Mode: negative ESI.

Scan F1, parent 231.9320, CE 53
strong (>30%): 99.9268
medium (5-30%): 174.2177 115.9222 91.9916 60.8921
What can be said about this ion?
Likely inorganic or metal-containing ion. (p = 0.65). Eluted at 775 s.

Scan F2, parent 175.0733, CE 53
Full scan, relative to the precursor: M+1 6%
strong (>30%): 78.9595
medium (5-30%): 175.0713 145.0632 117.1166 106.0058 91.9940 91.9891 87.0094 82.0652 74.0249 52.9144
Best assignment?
Precursor loses CH2O to 145.0632. Small ions: 74.0249 C2H4NO2-. Eluted at 775 s.

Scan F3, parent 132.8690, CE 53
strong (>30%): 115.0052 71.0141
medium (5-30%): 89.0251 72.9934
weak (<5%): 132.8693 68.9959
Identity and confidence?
No annotation. The spectrum may be mixed. Eluted at 776 s.

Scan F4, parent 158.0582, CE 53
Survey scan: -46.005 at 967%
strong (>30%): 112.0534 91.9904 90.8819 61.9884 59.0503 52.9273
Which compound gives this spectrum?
Ion formula probably C3H13NO4P-. (p = 0.70). Eluted at 776 s.

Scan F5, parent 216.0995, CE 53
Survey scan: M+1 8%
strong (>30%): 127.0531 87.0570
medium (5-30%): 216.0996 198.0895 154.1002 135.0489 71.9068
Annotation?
Tentatively Alanyl-l-glutamine, CC(N)C(=O)NC(CCC(N)=O)C(=O)O or a related isomer (C8H15N3O4, [M-H]-). Likely class: Carboxylic acids and derivatives. A better scan would help confirm this. (p = 0.52). Eluted at 778 s.
Structure candidates for C8H15N3O4 [M-H]-, most likely first: 0.52 Alanyl-l-glutamine, CC(N)C(=O)NC(CCC(N)=O)C(=O)O | 0.48 not listed

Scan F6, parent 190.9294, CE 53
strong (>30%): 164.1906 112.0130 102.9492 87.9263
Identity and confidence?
Likely inorganic or metal-containing ion. A better scan would help confirm this. (p = 0.78). Eluted at 779 s.

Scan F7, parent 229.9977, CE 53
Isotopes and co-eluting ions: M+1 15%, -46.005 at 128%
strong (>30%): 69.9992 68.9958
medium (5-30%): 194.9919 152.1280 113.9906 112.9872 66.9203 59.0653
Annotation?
Ion formula probably C4H3F6O4-. What was isolated is the M+1 isotope of that ion. (p = 0.78). Eluted at 781 s.

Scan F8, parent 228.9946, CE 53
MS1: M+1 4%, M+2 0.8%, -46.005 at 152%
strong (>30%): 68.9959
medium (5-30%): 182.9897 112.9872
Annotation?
Fragments: 182.9897 C3HF6O2-, 68.9959 CF3-. Ion formula probably C4H3F6O4-. (p = 0.84). Eluted at 784 s.

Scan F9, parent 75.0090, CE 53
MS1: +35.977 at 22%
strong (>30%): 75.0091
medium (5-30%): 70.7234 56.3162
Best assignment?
Composition C2H3O3-; not identified further. A better scan would help confirm this. Eluted at 785 s.

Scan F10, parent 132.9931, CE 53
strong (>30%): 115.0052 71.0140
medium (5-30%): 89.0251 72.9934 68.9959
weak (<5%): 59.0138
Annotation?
Small ions: 71.0140 C3H3O2-. The spectrum may be mixed. Eluted at 785 s.

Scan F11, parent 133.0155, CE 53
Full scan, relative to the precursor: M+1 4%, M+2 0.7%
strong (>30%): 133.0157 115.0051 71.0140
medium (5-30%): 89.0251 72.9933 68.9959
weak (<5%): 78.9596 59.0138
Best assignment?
Ion formula probably C5HN4O-. A better scan would help confirm this. Eluted at 788 s.

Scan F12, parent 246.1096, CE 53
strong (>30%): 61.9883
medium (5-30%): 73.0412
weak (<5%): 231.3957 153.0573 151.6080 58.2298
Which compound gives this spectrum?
Composition C9H16N3O5-; not identified further. (p = 0.97) The spectrum may be mixed. Eluted at 788 s.

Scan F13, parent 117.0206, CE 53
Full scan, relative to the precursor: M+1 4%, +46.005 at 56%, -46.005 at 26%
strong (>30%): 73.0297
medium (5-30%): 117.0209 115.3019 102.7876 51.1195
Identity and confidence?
Ion formula probably C5HN4-. This ion alone may not settle the call. Eluted at 791 s.

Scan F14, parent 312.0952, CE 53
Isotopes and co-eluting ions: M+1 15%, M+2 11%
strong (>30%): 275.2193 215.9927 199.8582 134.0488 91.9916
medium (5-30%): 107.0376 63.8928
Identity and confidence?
Ion formula probably C11H14N5O6-. A better scan would help confirm this. Eluted at 792 s.

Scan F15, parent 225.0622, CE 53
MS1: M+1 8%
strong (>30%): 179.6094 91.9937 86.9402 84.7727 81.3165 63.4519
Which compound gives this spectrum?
Ion formula probably C7H13O8-. This ion alone may not settle the call. Much of the strong signal is not assigned to this ion. Eluted at 795 s.

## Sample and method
Organism or sample type: Mus musculus
Instrument: Thermo Q Exactive Orbitrap
Preparation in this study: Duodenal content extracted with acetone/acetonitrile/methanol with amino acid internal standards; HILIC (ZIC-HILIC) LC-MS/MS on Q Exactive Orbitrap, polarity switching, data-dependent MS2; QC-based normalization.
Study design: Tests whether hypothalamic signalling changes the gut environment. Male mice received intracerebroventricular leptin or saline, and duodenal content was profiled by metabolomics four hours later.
Dose: 3 µg per mouse
Time: 4 h after injection
Treatment: intracerebroventricular leptin
Material: duodenum intestinal content
Title: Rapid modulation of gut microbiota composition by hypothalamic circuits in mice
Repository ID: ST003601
